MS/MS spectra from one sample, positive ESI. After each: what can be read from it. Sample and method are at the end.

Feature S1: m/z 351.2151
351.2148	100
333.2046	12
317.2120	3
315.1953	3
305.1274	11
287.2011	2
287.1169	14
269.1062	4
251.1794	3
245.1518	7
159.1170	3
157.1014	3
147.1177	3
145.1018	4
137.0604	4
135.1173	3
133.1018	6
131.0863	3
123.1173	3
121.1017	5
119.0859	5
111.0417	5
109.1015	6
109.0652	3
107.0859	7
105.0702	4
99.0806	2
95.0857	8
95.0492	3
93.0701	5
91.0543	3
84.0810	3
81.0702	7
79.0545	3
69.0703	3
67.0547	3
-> Precursor loses H2O to 333.2046, 2 H2O to 315.1953. Low-mass fragments fit 133.1018 C10H13+, 109.1015 C8H13+, 107.0859 C8H11+, 95.0857 C7H11+, 81.0702 C6H9+. RT = 230 s

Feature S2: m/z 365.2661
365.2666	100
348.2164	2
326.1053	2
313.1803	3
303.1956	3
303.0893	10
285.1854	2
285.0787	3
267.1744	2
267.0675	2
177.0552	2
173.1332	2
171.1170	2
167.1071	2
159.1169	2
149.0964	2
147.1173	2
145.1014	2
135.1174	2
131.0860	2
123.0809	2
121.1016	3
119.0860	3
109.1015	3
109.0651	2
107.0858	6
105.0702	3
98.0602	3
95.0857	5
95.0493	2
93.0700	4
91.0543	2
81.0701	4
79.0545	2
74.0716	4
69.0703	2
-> Low-mass fragments fit 107.0858 C8H11+, 95.0857 C7H11+, 93.0700 C7H9+, 81.0701 C6H9+, 74.0716 C2H8N3+. RT = 230 s

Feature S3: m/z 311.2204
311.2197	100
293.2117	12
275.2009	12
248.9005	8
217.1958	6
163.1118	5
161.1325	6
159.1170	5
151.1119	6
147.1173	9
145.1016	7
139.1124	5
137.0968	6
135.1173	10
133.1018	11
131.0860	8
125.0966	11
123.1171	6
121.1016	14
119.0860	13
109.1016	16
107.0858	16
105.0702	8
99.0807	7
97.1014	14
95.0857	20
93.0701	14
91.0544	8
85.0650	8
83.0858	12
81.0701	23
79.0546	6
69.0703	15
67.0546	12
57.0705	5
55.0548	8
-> Low-mass fragments fit 109.1016 C8H13+, 107.0858 C8H11+, 95.0857 C7H11+, 81.0701 C6H9+, 69.0703 C5H9+. RT = 232 s

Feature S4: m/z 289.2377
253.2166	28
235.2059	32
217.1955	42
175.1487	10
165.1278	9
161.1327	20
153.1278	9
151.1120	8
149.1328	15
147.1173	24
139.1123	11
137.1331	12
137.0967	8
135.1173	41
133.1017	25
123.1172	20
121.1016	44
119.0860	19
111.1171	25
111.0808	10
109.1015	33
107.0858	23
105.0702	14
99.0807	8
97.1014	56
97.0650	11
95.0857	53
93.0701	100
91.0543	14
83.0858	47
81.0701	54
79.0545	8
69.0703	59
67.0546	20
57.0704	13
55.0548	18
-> Precursor loses 2 H2O to 253.2166, 3 H2O to 235.2059. Fragment formulas: 97.1014 C7H13+, 93.0701 C7H9+, 69.0703 C5H9+. Likely formula C16H32O4 ([M+H]+, ion C16H33O4+). Class: Fatty Acyls. RT = 233 s.
Ranked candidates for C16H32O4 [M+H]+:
13% 10,16-dihydroxyhexadecanoic acid, O=C(O)CCCCCCCCC(O)CCCCCCO
5% 9,16-dihydroxy-palmitic acid, O=C(O)CCCCCCCC(O)CCCCCCCO
3% 11,16-dihydroxyhexadecanoic acid, O=C(O)CCCCCCCCCC(O)CCCCCO
79% other

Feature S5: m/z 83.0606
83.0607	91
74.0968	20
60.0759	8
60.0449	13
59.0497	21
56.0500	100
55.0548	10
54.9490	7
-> Precursor loses HCN to 56.0500. Tentatively Fomepizole, Cc1cn[nH]c1 (C4H6N2, [M+H]+). RT = 234 s.
Ranked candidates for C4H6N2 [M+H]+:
62% Fomepizole, Cc1cn[nH]c1
6% 4-methylimidazole, Cc1cnc[nH]1
32% other

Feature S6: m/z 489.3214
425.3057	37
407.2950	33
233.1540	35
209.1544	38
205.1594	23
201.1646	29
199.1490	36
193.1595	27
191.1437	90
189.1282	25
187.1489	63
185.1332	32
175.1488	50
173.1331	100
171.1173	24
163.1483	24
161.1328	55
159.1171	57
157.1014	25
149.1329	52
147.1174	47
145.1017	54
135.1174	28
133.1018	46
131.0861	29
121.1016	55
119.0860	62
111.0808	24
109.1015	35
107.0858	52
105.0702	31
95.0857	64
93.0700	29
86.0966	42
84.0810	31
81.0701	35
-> Precursor loses CH2O2 + H2O to 425.3057. Low-mass fragments fit 173.1331 C13H17+, 161.1328 C12H17+, 159.1171 C12H15+, 119.0860 C9H11+, 95.0857 C7H11+. RT = 234 s

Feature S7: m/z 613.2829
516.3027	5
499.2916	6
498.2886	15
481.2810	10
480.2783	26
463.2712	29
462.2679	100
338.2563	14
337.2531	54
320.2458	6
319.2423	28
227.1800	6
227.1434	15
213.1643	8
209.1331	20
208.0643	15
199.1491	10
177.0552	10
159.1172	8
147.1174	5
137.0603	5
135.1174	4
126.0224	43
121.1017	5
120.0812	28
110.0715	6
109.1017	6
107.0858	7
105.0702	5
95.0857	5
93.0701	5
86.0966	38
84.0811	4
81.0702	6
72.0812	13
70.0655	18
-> Peaks explained: 227.1434 C16H19O+, 208.0643 C7H14NO4S+, 126.0224 C2H8NO3S+, 120.0812 C8H10N+, 86.0966 C5H12N+, 70.0655 C4H8N+. Ion formula C26H49N2O10S2+; adduct and structure open. Class: Steroids and steroid derivatives. RT = 235 s

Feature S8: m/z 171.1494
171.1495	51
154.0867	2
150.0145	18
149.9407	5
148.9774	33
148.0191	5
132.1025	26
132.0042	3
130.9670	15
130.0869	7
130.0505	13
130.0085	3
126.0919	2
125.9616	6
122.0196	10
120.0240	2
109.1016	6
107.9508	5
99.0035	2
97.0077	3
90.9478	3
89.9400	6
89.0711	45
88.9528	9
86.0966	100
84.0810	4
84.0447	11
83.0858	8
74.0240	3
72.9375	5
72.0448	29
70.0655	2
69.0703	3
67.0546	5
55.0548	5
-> Likely formula C9H18N2O ([M+H]+, ion C9H19N2O+). This scan alone may not settle the call. RT = 235 s

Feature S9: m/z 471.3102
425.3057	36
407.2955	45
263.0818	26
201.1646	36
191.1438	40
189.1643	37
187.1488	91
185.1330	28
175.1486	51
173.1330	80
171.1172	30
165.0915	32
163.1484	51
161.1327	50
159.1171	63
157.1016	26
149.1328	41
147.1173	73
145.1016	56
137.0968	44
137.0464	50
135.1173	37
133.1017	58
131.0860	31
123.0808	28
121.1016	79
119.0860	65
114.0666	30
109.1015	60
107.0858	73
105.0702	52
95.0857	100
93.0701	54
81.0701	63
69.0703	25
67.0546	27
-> Precursor loses CH2O2 to 425.3057, CH2O2 + H2O to 407.2955. Low-mass fragments fit 173.1330 C13H17+, 147.1173 C11H15+, 119.0860 C9H11+, 107.0858 C8H11+, 95.0857 C7H11+. RT = 236 s

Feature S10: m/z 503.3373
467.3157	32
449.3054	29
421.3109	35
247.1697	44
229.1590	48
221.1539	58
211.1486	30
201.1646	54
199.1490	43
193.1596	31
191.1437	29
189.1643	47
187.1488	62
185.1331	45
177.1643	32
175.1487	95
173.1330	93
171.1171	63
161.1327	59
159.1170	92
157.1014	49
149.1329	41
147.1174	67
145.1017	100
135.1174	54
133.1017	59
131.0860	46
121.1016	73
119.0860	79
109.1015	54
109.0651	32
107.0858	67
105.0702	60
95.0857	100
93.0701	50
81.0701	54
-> Precursor loses 3 H2O to 449.3054. Low-mass fragments fit 173.1330 C13H17+, 159.1170 C12H15+, 145.1017 C11H13+, 119.0860 C9H11+, 95.0857 C7H11+. RT = 236 s

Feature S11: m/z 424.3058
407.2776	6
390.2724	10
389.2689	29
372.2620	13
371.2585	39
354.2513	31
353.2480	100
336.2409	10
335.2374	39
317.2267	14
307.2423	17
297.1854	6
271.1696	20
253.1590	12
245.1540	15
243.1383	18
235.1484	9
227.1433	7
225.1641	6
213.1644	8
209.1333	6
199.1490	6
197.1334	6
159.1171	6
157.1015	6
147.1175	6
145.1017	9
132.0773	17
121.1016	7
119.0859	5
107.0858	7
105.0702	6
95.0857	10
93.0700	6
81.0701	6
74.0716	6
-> Precursor loses H2O + NH3 to 389.2689. Fragments: 353.2480 C24H33O2+, 335.2374 C24H31O+. Tentatively 7-Ketodeoxycholic acid, CC(CCC(=O)O)C1CCC2C3C(=O)CC4CC(O)CCC4(C)C3CC(O)C12C (C24H38O5, [M+NH4]+). Class: Steroids and steroid derivatives. RT = 237 s.
Ranked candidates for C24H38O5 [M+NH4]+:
64% 7-Ketodeoxycholic acid, CC(CCC(=O)O)C1CCC2C3C(=O)CC4CC(O)CCC4(C)C3CC(O)C12C
36% other

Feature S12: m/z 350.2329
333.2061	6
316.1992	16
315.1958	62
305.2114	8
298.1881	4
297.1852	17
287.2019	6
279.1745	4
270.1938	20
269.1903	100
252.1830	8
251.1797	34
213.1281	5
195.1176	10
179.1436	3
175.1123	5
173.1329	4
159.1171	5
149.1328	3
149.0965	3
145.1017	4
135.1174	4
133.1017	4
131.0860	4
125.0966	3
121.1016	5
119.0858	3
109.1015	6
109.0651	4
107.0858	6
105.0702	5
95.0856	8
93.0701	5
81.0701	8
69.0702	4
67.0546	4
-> Precursor loses H2O + NH3 to 315.1958. Main product ions: 315.1958 C20H27O3+, 269.1903 C19H25O+. [M+NH4]+ of C20H28O4; a weak lead is CC(C)(O)c1ccc2c(c1)C(O)CC1C(C)(C(=O)O)CCCC21C or something close to it. RT = 237 s.
Ranked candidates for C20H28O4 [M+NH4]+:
28% CC(C)(O)c1ccc2c(c1)C(O)CC1C(C)(C(=O)O)CCCC21C
12% CC(CO)c1ccc2c(c1)C(O)CC1C(C)(C(=O)O)CCCC21C
5% 1beta,7beta-Dihydroxydehydroabietic acid, CC(C)c1ccc2c(c1)C(O)CC1C(C)(C(=O)O)CCC(O)C21C
3% CC(C)(O)c1ccc2c(c1)CCC1C(C)(C(=O)O)CCC(O)C21C
3% CC(O)(CO)c1ccc2c(c1)CCC1C(C)(C(=O)O)CCCC21C
49% other

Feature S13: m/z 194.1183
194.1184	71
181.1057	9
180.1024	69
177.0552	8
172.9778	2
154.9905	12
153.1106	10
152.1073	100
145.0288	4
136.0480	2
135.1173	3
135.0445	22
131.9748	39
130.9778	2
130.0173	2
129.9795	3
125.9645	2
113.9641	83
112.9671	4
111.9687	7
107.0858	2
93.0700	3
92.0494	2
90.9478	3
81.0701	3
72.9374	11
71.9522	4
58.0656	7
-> Precursor loses C2H2O to 152.1073, C3H9N to 135.0445. Tentatively fusaric acid methyl ester, CCCCc1ccc(C(=O)OC)nc1 (C11H15NO2, [M+H]+). This scan alone may not settle the call. RT = 238 s.
Ranked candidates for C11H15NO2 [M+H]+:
50% fusaric acid methyl ester, CCCCc1ccc(C(=O)OC)nc1
50% other

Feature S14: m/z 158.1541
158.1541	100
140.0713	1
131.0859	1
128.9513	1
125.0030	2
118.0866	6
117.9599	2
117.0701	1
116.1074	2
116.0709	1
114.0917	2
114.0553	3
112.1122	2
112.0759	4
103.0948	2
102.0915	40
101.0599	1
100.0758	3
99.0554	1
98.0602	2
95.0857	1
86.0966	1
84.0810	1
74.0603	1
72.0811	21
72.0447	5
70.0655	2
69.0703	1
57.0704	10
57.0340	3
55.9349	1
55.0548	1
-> Precursor loses C4H8 to 102.0915. Fragment formulas: 102.0915 C5H12NO+, 72.0811 C4H10N+. Likely formula C9H19NO ([M+H]+, ion C9H20NO+). RT = 239 s

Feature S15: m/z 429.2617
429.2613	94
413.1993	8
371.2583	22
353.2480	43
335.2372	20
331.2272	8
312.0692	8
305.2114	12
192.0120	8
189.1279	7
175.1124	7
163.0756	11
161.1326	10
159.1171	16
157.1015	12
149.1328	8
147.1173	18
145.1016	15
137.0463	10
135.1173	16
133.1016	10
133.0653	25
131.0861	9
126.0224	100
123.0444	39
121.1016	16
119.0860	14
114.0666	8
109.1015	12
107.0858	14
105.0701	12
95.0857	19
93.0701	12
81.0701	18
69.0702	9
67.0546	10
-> Assigned ions: 353.2480 C24H33O2+, 133.0653 C9H9O+, 123.0444 C7H7O2+. Likely formula C24H38O5 ([M+Na]+, ion C24H38NaO5+). Class: Steroids and steroid derivatives. RT = 239 s

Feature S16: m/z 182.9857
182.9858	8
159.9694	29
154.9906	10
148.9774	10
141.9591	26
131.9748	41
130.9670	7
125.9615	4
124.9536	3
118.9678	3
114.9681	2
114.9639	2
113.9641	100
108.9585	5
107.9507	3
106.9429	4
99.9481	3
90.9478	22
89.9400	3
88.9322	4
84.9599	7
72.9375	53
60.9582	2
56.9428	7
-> Reads as inorganic or metal-containing ion. RT = 239 s

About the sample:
Organism: Mus musculus
Mass spectrometer: Q-Exactive
Sample: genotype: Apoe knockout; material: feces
Dataset: ApoEKO IHC mousegut
